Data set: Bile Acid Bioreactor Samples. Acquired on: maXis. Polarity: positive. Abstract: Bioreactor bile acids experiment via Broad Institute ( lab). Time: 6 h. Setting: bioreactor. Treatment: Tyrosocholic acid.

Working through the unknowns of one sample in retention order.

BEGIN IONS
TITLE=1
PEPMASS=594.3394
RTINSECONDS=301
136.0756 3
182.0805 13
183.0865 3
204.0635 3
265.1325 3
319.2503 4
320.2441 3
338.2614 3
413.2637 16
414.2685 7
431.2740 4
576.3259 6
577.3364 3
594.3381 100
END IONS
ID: Best ion formula, uncertain: C33H49NNaO7+. Likely class: Steroids and steroid derivatives.
Assigned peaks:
  136.0756 = C8H10NO+
  320.2441 = C16H34NO5+
  576.3259 = C33H47NNaO6+ loss of H2O
  594.3381 = precursor

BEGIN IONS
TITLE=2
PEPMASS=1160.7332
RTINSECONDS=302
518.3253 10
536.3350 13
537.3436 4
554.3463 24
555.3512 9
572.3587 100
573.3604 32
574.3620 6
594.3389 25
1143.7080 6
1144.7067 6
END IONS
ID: Ion formula C66H102N3O14+; adduct and structure open. Another ion of the same compound would help confirm this. Some main peaks are unassigned, so the spectrum may be mixed.

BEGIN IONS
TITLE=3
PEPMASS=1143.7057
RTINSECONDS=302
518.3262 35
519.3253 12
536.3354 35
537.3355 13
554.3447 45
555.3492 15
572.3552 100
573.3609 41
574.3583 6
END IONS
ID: Ion formula C66H99N2O14+; adduct and structure open. Some main peaks are unassigned, so the spectrum may be mixed.

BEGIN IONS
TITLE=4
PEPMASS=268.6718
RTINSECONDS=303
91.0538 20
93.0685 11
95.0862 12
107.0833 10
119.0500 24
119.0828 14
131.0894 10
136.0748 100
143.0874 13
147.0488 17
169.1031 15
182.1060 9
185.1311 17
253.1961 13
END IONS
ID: No confident match or formula.

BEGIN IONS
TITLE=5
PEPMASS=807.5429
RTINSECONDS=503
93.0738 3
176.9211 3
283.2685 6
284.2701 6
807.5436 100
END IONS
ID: Best ion formula, uncertain: C40H80NaO14+. Another ion of the same compound would help confirm this.

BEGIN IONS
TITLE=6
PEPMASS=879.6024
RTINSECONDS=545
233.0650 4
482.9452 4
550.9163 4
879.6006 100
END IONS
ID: Best ion formula, uncertain: C44H88NaO15+. Another ion of the same compound would help confirm this.

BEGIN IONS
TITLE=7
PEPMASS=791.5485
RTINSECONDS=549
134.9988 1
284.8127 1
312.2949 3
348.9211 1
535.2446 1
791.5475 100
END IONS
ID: Ion formula C40H80NaO13+; adduct and structure open. Another ion of the same compound would help confirm this.

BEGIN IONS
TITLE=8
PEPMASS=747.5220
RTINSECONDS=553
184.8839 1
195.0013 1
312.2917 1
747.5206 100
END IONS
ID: Ion formula C38H76NaO12+; adduct and structure open. Another ion of the same compound would help confirm this.

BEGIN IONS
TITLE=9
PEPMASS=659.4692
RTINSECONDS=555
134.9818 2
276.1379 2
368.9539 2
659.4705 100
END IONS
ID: Best ion formula, uncertain: C34H68NaO10+. Another ion of the same compound would help confirm this.

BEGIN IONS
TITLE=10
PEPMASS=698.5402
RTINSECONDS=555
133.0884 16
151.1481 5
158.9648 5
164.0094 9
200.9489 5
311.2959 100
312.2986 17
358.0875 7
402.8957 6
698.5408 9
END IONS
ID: Tentatively CCCCCCCCCCCCCCCCCC(=O)OCCOCCOCCOCCOCCOCCOCCOCCOCCO or a related isomer (C36H72O11, [M+NH4]+). Likely class: Fatty Acyls.
Ranked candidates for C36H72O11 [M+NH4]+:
  CCCCCCCCCCCCCCCCCC(=O)OCCOCCOCCOCCOCCOCCOCCOCCOCCO (67%)
  not listed (33%)
Assigned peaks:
  151.1481 = C11H19+
  311.2959 = C20H39O2+
  698.5408 = precursor

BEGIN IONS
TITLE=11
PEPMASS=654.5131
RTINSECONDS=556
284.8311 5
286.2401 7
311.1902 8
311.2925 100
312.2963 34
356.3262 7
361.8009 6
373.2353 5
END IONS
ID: Tentatively CCCCCCCCCCCCCCCCCC(=O)OCCOCCOCCOCCOCCOCCOCCOCCO or a related isomer (C34H68O10, [M+NH4]+).
Ranked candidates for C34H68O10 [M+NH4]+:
  CCCCCCCCCCCCCCCCCC(=O)OCCOCCOCCOCCOCCOCCOCCOCCO (60%)
  not listed (40%)
Assigned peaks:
  286.2401 = C16H32NO3+
  311.2925 = C20H39O2+

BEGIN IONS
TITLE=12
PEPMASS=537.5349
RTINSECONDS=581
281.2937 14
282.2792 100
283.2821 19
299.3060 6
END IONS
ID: Tentatively N-[2-(hexadecanoylamino)ethyl]hexadecanamide, CCCCCCCCCCCCCCCC(=O)NCCNC(=O)CCCCCCCCCCCCCCC or a related isomer (C34H68N2O2, [M+H]+). Likely class: Fatty Acyls.
Ranked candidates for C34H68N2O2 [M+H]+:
  N-[2-(hexadecanoylamino)ethyl]hexadecanamide, CCCCCCCCCCCCCCCC(=O)NCCNC(=O)CCCCCCCCCCCCCCC (68%)
  not listed (32%)
Assigned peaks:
  281.2937 = C18H37N2+
  282.2792 = C18H36NO+
  299.3060 = C18H39N2O+

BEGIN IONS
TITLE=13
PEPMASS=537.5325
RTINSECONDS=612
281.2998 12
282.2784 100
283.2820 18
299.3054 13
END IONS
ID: Tentatively N-[2-(hexadecanoylamino)ethyl]hexadecanamide, CCCCCCCCCCCCCCCC(=O)NCCNC(=O)CCCCCCCCCCCCCCC or a related isomer (C34H68N2O2, [M+H]+). Likely class: Fatty Acyls.
Ranked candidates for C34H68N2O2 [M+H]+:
  N-[2-(hexadecanoylamino)ethyl]hexadecanamide, CCCCCCCCCCCCCCCC(=O)NCCNC(=O)CCCCCCCCCCCCCCC (67%)
  not listed (33%)
Assigned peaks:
  282.2784 = C18H36NO+
  299.3054 = C18H39N2O+

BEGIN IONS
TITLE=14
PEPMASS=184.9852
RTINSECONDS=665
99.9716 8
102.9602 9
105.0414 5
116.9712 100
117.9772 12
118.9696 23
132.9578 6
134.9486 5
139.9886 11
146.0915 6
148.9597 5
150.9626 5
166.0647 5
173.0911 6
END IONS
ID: Reads as inorganic or metal-containing ion.

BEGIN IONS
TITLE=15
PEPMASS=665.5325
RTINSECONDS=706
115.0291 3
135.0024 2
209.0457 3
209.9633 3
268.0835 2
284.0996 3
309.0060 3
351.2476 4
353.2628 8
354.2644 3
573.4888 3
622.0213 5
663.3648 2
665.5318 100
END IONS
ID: Best ion formula, uncertain: C38H74NaO7+. This scan alone may not settle the call.

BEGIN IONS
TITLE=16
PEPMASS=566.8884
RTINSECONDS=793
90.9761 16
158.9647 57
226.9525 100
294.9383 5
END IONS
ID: Reads as inorganic or metal-containing ion.

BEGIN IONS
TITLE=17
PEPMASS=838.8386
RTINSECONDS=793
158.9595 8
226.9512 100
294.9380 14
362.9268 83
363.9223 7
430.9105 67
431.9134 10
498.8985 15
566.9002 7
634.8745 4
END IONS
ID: Probably not a sample metabolite as such: salt cluster ion, C12H8O20F6Na11+.

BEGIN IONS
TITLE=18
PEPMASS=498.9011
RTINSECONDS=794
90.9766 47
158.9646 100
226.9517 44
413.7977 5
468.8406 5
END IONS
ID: Reads as inorganic or metal-containing ion.

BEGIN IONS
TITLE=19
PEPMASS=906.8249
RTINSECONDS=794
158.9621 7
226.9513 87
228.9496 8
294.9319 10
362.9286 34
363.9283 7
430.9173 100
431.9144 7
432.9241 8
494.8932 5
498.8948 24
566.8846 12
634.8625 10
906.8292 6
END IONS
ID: Probably not a sample metabolite as such: salt cluster ion, C13H13O26Na14+.
